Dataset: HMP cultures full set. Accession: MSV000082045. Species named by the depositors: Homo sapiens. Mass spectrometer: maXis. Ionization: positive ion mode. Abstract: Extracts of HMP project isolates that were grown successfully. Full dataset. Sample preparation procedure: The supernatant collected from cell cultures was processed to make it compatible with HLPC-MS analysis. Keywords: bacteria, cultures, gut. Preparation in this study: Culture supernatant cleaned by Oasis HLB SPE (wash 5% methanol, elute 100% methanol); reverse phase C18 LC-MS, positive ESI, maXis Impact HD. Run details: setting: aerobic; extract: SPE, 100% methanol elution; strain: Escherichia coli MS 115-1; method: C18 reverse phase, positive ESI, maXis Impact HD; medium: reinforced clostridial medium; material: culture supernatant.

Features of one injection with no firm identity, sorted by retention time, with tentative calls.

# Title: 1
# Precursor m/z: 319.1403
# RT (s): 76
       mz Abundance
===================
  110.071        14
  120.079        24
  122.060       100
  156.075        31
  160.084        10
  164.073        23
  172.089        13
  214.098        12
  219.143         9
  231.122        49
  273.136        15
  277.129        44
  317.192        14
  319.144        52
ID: Precursor loses C2H2O to 277.129, CH2O2 to 273.136. Low-mass fragments fit 122.060 C7H8NO+. No confident formula. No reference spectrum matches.

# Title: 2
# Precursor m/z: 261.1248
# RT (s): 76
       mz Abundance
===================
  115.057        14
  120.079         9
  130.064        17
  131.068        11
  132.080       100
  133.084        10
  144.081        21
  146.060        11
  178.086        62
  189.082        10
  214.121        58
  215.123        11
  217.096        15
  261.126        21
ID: Tentatively cyclo(tyrosyl-prolyl), O=C1NC(Cc2ccc(O)cc2)C(=O)N2CCCC12 or a related isomer (C14H16N2O3, [M+H]+). A better scan would help confirm this. Estimated probability 0.60.
Possible structures for C14H16N2O3 [M+H]+ (probability): cyclo(tyrosyl-prolyl), O=C1NC(Cc2ccc(O)cc2)C(=O)N2CCCC12, p=0.60; O=C1NC2CCCN(C2=O)C1Cc1ccc(O)cc1, p=0.06; something else, p=0.34

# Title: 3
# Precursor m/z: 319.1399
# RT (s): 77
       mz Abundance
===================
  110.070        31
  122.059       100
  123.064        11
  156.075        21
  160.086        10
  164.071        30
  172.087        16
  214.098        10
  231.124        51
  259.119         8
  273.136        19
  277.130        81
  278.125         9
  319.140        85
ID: Precursor loses C2H2O to 277.130. C15H19N4O4+; most likely C15H18N4O4 as [M+H]+. No structure assigned. Class: Carboxylic acids and derivatives. Estimated probability 0.90.
Possible structures for C15H18N4O4 [M+H]+ (probability): CC(=O)c1cccn1CCC(=O)NC(Cc1cnc[nH]1)C(=O)O (in silico), p=0.17; something else, p=0.83

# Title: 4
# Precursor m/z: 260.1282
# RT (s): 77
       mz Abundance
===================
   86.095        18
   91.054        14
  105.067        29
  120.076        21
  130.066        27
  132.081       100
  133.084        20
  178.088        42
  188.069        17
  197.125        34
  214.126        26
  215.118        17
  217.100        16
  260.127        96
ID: C15H18NO3+; most likely C15H17NO3 as [M+H]+. No structure assigned.

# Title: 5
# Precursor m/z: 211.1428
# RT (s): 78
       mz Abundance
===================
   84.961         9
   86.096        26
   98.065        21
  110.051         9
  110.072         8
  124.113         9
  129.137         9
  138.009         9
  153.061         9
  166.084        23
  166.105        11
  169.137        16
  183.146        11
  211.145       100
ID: Precursor loses CO to 183.146, C2H7N to 166.084. Ion formula C11H19N2O2+; adduct and structure open. A better scan would help confirm this.

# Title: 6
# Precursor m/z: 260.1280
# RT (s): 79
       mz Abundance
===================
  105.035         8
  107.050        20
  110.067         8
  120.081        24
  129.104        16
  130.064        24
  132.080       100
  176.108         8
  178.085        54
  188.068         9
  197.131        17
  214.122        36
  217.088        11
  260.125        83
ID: Precursor loses CH2O2 to 214.122. Low-mass fragments fit 132.080 C9H10N+, 107.050 C7H7O+. Candidate ion formulas, none certain: C15H18NO3+ (score 0.94, explains 59%). If right, neutral C15H17NO3, [M+H]+. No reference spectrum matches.

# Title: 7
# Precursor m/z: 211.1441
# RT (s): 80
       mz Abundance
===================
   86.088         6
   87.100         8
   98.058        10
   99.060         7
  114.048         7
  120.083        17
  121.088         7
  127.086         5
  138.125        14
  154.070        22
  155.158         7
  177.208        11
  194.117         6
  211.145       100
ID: Precursor loses NH3 to 194.117. Ion formula C11H19N2O2+; adduct and structure open.

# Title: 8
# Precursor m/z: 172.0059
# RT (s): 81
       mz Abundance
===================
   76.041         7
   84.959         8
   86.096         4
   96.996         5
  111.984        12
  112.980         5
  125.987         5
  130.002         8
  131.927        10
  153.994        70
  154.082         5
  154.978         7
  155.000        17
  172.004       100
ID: Precursor loses H2O to 153.994, C2H4O2 to 111.984. No confident formula. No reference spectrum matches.

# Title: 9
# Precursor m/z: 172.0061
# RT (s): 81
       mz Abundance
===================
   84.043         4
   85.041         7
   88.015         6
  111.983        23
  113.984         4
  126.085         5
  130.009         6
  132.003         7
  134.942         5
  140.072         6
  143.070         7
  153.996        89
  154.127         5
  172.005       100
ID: C6H6NO3S+; most likely C6H5NO3S as [M+H]+. No structure assigned. A better scan would help confirm this. Estimated probability 0.91.
Possible structures for C6H5NO3S [M+H]+ (probability): 2-acetyl-1,3-thiazole-4-carboxylic acid, CC(=O)c1nc(C(=O)O)cs1, p=0.33; something else, p=0.67

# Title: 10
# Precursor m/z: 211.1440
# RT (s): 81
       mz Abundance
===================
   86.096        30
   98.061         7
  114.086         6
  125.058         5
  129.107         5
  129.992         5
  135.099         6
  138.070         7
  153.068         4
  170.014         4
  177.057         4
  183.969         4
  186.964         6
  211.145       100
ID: C11H19N2O2+; most likely C11H18N2O2 as [M+H]+. No structure assigned.

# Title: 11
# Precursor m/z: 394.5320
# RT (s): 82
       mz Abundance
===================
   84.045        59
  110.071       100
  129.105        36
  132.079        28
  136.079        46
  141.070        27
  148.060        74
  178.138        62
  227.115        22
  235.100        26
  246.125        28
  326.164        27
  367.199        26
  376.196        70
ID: Low-mass fragments fit 141.070 C11H9+, 84.045 C4H6NO+. Often a marker: 84.045 (glutamate or glutamine fragment); isomers are possible. No confident formula. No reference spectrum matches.

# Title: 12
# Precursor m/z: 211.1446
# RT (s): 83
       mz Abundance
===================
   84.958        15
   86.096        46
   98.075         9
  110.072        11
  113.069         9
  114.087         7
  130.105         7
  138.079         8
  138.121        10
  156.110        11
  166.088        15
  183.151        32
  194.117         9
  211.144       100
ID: Precursor loses NH3 to 194.117. Fragments: 194.117 C11H16NO2+, 86.096 C5H12N+. C11H19N2O2+; most likely C11H18N2O2 as [M+H]+. No structure assigned.

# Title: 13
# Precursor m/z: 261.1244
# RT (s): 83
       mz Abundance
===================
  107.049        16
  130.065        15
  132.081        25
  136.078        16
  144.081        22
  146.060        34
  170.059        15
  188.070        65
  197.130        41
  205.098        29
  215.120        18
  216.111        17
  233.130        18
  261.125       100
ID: Precursor loses CO to 233.130, CH2O2 to 215.120, C5H7NO3 to 132.081. [M+H]+ of C14H16N2O3; probably cyclo(tyrosyl-prolyl), O=C1NC(Cc2ccc(O)cc2)C(=O)N2CCCC12 or a near isomer. A better scan would help confirm this. Estimated probability 0.72.
Possible structures for C14H16N2O3 [M+H]+ (probability): cyclo(tyrosyl-prolyl), O=C1NC(Cc2ccc(O)cc2)C(=O)N2CCCC12, p=0.72; something else, p=0.28

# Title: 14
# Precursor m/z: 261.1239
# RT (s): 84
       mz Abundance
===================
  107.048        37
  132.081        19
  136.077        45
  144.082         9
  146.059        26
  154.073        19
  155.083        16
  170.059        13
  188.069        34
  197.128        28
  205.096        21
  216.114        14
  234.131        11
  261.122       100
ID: Precursor loses C3H9NO2 to 170.059, C5H7NO3 to 132.081. Tentatively cyclo(tyrosyl-prolyl), O=C1NC(Cc2ccc(O)cc2)C(=O)N2CCCC12 or a related isomer (C14H16N2O3, [M+H]+). Estimated probability 0.69.
Possible structures for C14H16N2O3 [M+H]+ (probability): cyclo(tyrosyl-prolyl), O=C1NC(Cc2ccc(O)cc2)C(=O)N2CCCC12, p=0.69; O=C1NC2CCCN(C2=O)C1Cc1ccc(O)cc1, p=0.03; something else, p=0.28

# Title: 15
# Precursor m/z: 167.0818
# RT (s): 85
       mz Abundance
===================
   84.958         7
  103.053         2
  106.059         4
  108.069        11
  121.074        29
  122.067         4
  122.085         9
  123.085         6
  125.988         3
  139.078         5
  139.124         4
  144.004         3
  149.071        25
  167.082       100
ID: Precursor loses H2O to 149.071. Ion formula probably C8H11N2O2+. A better scan would help confirm this.

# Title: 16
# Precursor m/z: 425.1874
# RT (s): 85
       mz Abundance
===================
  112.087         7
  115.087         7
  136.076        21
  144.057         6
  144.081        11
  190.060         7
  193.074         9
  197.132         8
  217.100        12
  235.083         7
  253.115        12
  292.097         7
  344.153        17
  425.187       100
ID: Low-mass fragments fit 144.081 C10H10N+, 115.087 C5H11N2O+. Candidate ion formulas, none certain: C19H26N6NaO4+ (score 0.22, explains 92%). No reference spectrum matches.

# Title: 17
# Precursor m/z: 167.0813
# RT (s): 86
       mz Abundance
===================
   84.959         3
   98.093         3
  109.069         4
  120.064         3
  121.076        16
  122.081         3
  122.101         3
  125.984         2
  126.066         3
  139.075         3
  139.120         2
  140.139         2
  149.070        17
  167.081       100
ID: Precursor loses H2O to 149.070, CH2O2 to 121.076. Peaks explained: 149.070 C8H9N2O+, 121.076 C7H9N2+. C8H11N2O2+; most likely C8H10N2O2 as [M+H]+. No structure assigned.

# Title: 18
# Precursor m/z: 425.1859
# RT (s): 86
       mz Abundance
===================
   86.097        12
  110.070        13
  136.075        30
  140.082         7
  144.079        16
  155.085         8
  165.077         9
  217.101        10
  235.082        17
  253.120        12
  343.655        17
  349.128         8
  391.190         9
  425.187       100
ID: Low-mass fragments fit 155.085 C12H11+, 86.097 C5H12N+. Often a marker: 86.097 (leucine or isoleucine immonium); isomers are possible. No confident formula. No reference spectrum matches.

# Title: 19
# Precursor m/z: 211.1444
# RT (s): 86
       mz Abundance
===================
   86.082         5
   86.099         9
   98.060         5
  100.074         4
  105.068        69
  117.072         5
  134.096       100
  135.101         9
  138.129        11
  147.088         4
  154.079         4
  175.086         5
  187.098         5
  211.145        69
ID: Low-mass fragments fit 134.096 C9H12N+. Candidate ion formulas, none certain: C11H19N2O2+ (score 0.35, explains 45%). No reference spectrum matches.

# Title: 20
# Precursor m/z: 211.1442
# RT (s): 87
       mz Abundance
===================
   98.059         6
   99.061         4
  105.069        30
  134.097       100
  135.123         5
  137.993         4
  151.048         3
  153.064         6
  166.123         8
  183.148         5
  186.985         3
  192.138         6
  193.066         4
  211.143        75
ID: Peaks explained: 183.148 C10H19N2O+, 166.123 C10H16NO+, 153.064 C7H9N2O2+, 134.097 C9H12N+, 105.069 C8H9+, 98.059 C5H8NO+. Ion formula probably C11H19N2O2+. Estimated probability 0.53.

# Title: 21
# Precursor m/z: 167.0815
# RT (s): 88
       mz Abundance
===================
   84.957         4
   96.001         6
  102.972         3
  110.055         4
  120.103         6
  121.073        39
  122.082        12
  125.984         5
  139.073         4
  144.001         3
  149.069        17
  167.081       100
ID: Ion formula probably C8H11N2O2+. A better scan would help confirm this.

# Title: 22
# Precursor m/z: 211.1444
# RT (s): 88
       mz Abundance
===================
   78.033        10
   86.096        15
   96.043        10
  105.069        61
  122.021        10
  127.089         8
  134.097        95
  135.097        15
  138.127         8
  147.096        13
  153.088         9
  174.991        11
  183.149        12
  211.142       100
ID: Precursor loses CO to 183.149. Peaks explained: 134.097 C9H12N+, 105.069 C8H9+, 86.096 C5H12N+. Ion formula probably C11H19N2O2+. Estimated probability 0.89.

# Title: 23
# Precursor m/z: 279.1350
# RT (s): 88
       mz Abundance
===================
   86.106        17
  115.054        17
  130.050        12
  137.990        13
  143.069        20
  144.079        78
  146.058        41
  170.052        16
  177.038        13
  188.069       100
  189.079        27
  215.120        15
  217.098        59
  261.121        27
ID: [M+H]+ of C14H18N2O4; probably CC(NC(Cc1c[nH]c2ccccc12)C(=O)O)C(O)O or a near isomer. A better scan would help confirm this. Estimated probability 0.75.
Possible structures for C14H18N2O4 [M+H]+ (probability): CC(NC(Cc1c[nH]c2ccccc12)C(=O)O)C(O)O, p=0.23; O=C(O)C(Cc1c[nH]c2ccccc12)NCC(O)CO, p=0.04; something else, p=0.73

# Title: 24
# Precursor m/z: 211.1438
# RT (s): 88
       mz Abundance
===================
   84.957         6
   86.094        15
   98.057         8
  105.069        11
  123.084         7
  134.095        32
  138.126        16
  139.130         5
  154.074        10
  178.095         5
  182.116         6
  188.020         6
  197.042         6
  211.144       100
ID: Fragment formulas: 134.095 C9H12N+, 105.069 C8H9+. Ion formula C11H19N2O2+; adduct and structure open.

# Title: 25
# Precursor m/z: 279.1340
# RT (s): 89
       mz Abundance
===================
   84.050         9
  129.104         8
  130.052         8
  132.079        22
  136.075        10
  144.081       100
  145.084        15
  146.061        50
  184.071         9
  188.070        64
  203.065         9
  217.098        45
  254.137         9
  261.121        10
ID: Precursor loses C3H9NO2 to 188.070. [M+H]+ of C14H18N2O4; probably CC(NC(Cc1c[nH]c2ccccc12)C(=O)O)C(O)O or a near isomer. Estimated probability 0.80.
Possible structures for C14H18N2O4 [M+H]+ (probability): CC(NC(Cc1c[nH]c2ccccc12)C(=O)O)C(O)O, p=0.32; O=C(O)C(Cc1c[nH]c2ccccc12)NCC(O)CO, p=0.06; something else, p=0.62

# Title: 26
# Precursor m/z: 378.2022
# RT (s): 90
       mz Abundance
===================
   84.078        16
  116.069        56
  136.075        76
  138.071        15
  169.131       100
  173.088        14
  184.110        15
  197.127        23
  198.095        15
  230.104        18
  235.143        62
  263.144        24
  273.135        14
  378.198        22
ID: C19H28N3O5+; most likely C19H27N3O5 as [M+H]+. No structure assigned. Class: Carboxylic acids and derivatives. Estimated probability 0.82.
Possible structures for C19H27N3O5 [M+H]+ (probability): Val-Tyr-Pro, CC(C)C(N)C(=O)NC(Cc1ccc(O)cc1)C(=O)N1CCCC1C(=O)O, p=0.29; Tyr-Val-Pro, CC(C)C(NC(=O)C(N)Cc1ccc(O)cc1)C(=O)N1CCCC1C(=O)O, p=0.20; something else, p=0.51

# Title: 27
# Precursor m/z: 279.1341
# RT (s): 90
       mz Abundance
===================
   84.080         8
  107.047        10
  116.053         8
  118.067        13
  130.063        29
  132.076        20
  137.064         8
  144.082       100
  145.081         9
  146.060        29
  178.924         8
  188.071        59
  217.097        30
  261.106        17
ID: Precursor loses C3H9NO2 to 188.071. Main product ions: 217.097 C12H13N2O2+, 188.071 C11H10NO2+. Ion formula probably C14H19N2O4+.

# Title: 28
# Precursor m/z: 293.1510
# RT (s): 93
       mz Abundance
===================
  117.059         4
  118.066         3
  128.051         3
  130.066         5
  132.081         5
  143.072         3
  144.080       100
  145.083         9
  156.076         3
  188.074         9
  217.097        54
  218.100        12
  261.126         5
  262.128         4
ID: Low-mass fragments fit 144.080 C10H10N+, 132.081 C9H10N+. No confident formula. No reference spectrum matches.

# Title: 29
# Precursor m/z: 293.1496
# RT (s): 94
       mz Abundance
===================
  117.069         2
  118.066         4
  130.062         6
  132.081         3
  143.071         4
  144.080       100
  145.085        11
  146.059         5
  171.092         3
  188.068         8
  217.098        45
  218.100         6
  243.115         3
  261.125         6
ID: Ion formula probably C15H21N2O4+. Another ion of the same compound would help confirm this. Estimated probability 0.68.
